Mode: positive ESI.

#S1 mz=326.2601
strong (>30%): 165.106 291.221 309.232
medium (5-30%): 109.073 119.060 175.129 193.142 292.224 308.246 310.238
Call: Losses from the precursor: H2O + NH3 to 291.221. Fragments with one fitting formula: 119.060 C7H7N2+. No formula scored well. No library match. It comes off at 1.2 min.

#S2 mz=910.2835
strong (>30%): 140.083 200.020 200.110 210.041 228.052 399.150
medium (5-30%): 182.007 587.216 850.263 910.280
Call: Losses from the precursor: C2H4O2 to 850.263. No formula scored well. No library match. It comes off at 2.5 min.

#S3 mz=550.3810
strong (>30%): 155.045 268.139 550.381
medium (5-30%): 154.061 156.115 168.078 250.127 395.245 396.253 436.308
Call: Fragments with one fitting formula: 155.045 C6H7N2O3+, 154.061 C6H8N3O2+. No formula scored well. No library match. It comes off at 1.5 min.

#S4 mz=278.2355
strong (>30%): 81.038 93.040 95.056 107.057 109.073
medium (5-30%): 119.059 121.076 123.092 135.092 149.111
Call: Fragments with one fitting formula: 135.092 C8H11N2+, 123.092 C7H11N2+, 121.076 C7H9N2+. No formula scored well. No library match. It comes off at 3.2 min.

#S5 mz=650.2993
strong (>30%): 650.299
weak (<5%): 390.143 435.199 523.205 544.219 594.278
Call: Ion formula probably C32H45N5NaO6S+. A better scan would help confirm this. It comes off at 2.0 min.
Ranked candidates for C32H45N5O6S [M+Na]+: Ulongamide A, CCCC1NC(=O)c2csc(n2)C(C)NC(=O)C(C(C)C)N(C)C(=O)C(Cc2ccccc2)N(C)C(=O)C(C)OC(=O)C1C 0.25; guineamide B, CC1NC(=O)C(Cc2ccccc2)N(C)C(=O)C(C(C)C)N(C)C(=O)C(C(C)C)OC(=O)C(C)C(C)NC(=O)c2csc1n2 0.05; other 0.70
Assigned peaks: 544.219 C24H35N5NaO6S+; 650.299 precursor

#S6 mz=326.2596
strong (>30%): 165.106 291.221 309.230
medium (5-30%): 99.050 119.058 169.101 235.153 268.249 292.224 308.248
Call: Losses from the precursor: H2O to 308.248, H2O + NH3 to 291.221. Fragments with one fitting formula: 169.101 C13H13+. No formula scored well. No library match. It comes off at 1.2 min.

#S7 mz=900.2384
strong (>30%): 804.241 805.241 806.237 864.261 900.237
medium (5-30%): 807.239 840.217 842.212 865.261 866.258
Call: Losses from the precursor: HCl to 864.261, C2H4O2 to 840.217. No formula scored well. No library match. It comes off at 2.7 min.

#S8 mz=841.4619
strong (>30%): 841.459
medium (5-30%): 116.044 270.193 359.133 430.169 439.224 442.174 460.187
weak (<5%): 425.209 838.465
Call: No formula scored well. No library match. It comes off at 2.9 min.

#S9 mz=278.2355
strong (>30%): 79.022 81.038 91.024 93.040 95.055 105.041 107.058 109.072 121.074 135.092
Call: Fragments with one fitting formula: 135.092 C8H11N2+. No formula scored well. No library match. It comes off at 3.2 min.

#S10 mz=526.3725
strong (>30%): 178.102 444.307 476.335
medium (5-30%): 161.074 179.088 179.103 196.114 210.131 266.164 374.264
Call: No formula scored well. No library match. It comes off at 2.8 min.

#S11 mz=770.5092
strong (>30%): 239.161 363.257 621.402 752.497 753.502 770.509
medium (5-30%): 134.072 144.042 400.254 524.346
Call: Losses from the precursor: H2O to 752.497. Fragments with one fitting formula: 134.072 C7H8N3+. No formula scored well. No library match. It comes off at 2.8 min.

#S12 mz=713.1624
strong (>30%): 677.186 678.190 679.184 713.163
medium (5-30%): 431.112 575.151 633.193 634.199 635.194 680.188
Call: Losses from the precursor: HCl to 677.186, HPO3 to 633.193. No formula scored well. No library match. It comes off at 1.7 min.

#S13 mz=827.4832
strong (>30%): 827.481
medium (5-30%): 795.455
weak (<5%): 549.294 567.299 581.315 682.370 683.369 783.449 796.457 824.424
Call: Losses from the precursor: CH4O to 795.455. No formula scored well. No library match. It comes off at 1.9 min.

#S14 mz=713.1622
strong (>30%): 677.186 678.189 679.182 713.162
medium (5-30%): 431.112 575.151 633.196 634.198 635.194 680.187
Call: Losses from the precursor: HCl to 677.186, HPO3 to 633.196. No formula scored well. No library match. It comes off at 1.7 min.

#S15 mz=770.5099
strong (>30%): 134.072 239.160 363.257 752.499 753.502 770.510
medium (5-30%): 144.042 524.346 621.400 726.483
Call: Losses from the precursor: H2O to 752.499. No formula scored well. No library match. It comes off at 2.8 min.

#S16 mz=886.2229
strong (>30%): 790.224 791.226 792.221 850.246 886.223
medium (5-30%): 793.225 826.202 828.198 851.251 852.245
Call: Losses from the precursor: HCl to 850.246, C2H4O2 to 826.202. No formula scored well. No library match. It comes off at 2.2 min.

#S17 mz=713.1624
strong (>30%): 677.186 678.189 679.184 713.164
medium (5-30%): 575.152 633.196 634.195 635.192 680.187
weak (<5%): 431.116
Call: Losses from the precursor: HCl to 677.186, HPO3 to 633.196. No formula scored well. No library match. It comes off at 1.7 min.

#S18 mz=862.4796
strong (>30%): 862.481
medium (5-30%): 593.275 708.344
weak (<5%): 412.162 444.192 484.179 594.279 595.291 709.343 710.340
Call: Ion formula probably C45H69N5NaO8S+. A better scan would help confirm this. It comes off at 3.5 min.
Assigned peaks: 593.275 C30H42N4NaO5S+; 708.344 C37H50N5O7S+; 862.481 precursor

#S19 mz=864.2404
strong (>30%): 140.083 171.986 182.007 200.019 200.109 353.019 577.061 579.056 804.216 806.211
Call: Losses from the precursor: C2H4O2 to 804.216. No formula scored well. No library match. It comes off at 2.1 min.

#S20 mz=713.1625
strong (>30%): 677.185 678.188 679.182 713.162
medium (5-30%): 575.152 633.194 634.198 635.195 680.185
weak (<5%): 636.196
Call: Losses from the precursor: HCl to 677.185, HPO3 to 633.194. No formula scored well. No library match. It comes off at 1.6 min.

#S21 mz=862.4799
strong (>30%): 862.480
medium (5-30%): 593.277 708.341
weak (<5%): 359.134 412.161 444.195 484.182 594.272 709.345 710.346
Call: Ion formula probably C45H69N5NaO8S+. A better scan would help confirm this. It comes off at 3.5 min.
Assigned peaks: 359.134 C17H19N4O5+; 593.277 C30H42N4NaO5S+; 862.480 precursor

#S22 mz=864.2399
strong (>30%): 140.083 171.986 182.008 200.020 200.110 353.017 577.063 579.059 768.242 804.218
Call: Losses from the precursor: C2H4O2 to 804.218. No formula scored well. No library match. It comes off at 2.2 min.

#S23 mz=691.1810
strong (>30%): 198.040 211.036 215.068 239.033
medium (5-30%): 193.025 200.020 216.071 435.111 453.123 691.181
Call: Tentative formulas, best first: C25H36N2NaO19+ (score 0.11, explains 90%). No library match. It comes off at 1.7 min.

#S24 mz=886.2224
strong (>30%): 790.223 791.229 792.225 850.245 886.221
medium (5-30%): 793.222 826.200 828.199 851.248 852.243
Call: Losses from the precursor: HCl to 850.245, C2H4O2 to 826.200. No formula scored well. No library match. It comes off at 2.1 min.

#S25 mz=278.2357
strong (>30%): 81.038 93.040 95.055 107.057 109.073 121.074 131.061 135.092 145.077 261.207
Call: Losses from the precursor: NH3 to 261.207. Fragments with one fitting formula: 135.092 C8H11N2+. No formula scored well. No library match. It comes off at 3.2 min.

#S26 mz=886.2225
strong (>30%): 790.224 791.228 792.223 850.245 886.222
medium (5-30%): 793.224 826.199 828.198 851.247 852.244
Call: Losses from the precursor: HCl to 850.245, C2H4O2 to 826.199. No formula scored well. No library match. It comes off at 2.2 min.

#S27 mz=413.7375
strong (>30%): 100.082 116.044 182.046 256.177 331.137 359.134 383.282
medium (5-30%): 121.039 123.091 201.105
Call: No formula scored well. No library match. It comes off at 3.2 min.

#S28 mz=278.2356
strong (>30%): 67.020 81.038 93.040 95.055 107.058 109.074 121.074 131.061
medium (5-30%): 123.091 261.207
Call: No formula scored well. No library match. It comes off at 3.3 min.

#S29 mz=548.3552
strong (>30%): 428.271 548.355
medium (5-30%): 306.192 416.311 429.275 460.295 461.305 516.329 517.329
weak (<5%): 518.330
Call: Losses from the precursor: CH4O to 516.329, C5H8O4 to 416.311. No formula scored well. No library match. It comes off at 2.8 min.

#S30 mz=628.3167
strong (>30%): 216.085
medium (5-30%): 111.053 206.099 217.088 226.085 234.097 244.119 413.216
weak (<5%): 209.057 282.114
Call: Ion formula probably C32H46N5O6S+. This ion alone may not settle the call. It comes off at 2.0 min.
Assigned peaks: 206.099 C12H16NS+; 209.057 C9H9N2O4+; 226.085 C6H16N3O4S+; 234.097 C9H16NO6+; 413.216 C25H33O3S+

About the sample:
Organism: Lyngbya sp.
Acquired on: impact HD
Run details: latitude and longitude as deposited: 4.27 S, 152.34 E; extract: dichloromethane-methanol (2:1); setting: Papua New Guinea; shrimp association: shrimp; material: cyanobacterial biomass
Data set: Moorena bouillonii extracts
MassIVE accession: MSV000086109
